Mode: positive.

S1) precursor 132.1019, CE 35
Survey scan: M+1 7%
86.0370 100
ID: Ion formula probably C6H14NO2+. A better scan would help confirm this. Confidence 0.88. Observed at 11.7 min.

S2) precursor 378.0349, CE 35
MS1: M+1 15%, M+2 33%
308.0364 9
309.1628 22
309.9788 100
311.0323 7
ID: Likely inorganic or metal-containing ion. Confidence 0.80. Observed at 11.7 min.

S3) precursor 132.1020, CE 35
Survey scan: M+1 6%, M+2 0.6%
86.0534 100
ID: Ion formula probably C6H14NO2+. Some main peaks are unassigned, so the spectrum may be mixed. Observed at 11.8 min.

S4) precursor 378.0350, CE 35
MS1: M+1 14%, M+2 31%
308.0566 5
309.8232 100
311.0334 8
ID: Likely inorganic or metal-containing ion. A better scan would help confirm this. Confidence 0.78. Observed at 11.9 min.

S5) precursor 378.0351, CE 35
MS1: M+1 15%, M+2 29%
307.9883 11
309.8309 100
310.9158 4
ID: Likely inorganic or metal-containing ion. A better scan would help confirm this. Confidence 0.78. Observed at 12.0 min.

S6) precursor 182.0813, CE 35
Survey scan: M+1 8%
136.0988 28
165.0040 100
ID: Ion formula probably C9H12NO3+. A better scan would help confirm this. Some main peaks are unassigned, so the spectrum may be mixed. Observed at 12.0 min.

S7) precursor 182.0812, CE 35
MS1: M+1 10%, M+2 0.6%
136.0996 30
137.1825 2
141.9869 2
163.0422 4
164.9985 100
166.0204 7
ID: Ion formula probably C9H12NO3+. A better scan would help confirm this. Some main peaks are unassigned, so the spectrum may be mixed. Observed at 12.1 min.

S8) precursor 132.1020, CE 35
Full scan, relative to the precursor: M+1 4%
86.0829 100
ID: Composition C6H14NO2+; not identified further. A better scan would help confirm this. Some main peaks are unassigned, so the spectrum may be mixed. Observed at 12.1 min.

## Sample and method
Listed for the study as a whole: Jatropha curcas, blank sample
Mass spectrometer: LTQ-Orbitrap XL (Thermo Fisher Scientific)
Sample metadata: tissue: fruit; organism: Jatropha curcas; dev stage: stage 4; isolate: KDRI2022_SE15_JC0004
Dataset: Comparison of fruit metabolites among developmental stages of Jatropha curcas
